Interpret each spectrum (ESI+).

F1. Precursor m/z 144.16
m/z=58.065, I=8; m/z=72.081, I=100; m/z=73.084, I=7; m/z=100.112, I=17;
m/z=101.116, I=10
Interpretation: By mass alone: 100.112 C6H14N+, 72.081 C4H10N+. Retention 16.7 min.

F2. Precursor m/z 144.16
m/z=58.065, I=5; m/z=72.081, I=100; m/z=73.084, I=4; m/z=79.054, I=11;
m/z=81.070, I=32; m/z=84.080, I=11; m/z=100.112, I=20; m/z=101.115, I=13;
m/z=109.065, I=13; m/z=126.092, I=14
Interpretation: By mass alone: 100.112 C6H14N+, 72.081 C4H10N+. Retention 17.3 min.

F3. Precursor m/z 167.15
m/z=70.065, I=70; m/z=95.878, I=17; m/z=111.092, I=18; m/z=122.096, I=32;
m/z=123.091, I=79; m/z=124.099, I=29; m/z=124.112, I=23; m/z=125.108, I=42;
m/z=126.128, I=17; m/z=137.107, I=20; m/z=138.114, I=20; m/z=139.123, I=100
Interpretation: Unassigned. Retention 17.6 min.

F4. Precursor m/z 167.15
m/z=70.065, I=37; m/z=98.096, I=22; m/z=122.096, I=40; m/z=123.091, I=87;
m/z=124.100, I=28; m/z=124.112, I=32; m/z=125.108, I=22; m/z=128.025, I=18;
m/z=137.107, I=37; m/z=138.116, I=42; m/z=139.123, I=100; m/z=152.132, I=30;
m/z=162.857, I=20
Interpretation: Not annotated. Retention 18.4 min.

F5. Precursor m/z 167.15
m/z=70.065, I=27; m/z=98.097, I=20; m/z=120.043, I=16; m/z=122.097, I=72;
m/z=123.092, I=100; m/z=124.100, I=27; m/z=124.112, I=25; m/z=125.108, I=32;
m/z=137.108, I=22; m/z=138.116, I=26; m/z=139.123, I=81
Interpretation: No annotation. Retention 19.7 min.

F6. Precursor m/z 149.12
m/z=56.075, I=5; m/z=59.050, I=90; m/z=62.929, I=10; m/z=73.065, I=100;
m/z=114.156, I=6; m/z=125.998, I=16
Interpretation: Unassigned. Retention 20.3 min.

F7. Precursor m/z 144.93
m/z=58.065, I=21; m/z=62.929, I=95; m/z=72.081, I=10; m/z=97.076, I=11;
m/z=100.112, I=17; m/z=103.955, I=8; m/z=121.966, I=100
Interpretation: Likely inorganic or metal-containing ion. Retention 20.4 min.

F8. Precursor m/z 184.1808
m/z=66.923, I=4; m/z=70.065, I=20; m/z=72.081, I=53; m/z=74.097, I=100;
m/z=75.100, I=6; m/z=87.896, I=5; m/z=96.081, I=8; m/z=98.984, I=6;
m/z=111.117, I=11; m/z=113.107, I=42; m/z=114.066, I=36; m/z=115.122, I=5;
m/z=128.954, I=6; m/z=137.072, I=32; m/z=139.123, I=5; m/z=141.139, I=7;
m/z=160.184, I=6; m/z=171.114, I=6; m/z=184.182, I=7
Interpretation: By mass alone: 141.139 C8H17N2+, 139.123 C8H15N2+, 113.107 C6H13N2+, 111.117 C8H15+, 96.081 C6H10N+, 74.097 C4H12N+, 72.081 C4H10N+, 70.065 C4H8N+. Retention 22.4 min.

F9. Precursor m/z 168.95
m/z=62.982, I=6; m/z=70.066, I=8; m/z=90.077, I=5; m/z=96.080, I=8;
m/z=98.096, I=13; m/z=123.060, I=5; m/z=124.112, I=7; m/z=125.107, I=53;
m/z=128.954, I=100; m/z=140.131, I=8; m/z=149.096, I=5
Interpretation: No annotation. Retention 22.8 min.

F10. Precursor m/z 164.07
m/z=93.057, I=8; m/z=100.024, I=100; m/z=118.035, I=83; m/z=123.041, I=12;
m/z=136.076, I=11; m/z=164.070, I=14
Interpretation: By mass alone: 136.076 C8H10NO+. Retention 23.2 min.

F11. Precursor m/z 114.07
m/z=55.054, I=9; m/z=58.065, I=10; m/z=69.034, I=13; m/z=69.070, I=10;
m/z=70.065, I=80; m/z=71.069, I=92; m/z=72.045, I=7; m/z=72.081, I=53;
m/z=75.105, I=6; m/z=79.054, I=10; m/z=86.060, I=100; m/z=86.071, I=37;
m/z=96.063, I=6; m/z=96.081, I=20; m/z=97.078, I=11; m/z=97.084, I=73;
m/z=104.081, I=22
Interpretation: Not annotated. Retention 24.0 min.

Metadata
MS platform: Q Exactive
Preparation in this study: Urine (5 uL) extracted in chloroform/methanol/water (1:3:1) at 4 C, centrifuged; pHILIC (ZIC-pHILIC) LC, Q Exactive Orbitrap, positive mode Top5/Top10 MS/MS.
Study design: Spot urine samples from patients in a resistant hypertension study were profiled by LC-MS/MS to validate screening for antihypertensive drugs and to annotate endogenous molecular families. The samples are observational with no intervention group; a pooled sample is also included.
Run type: pooled QC
Method: pHILIC, Q Exactive, positive mode MS/MS
Project: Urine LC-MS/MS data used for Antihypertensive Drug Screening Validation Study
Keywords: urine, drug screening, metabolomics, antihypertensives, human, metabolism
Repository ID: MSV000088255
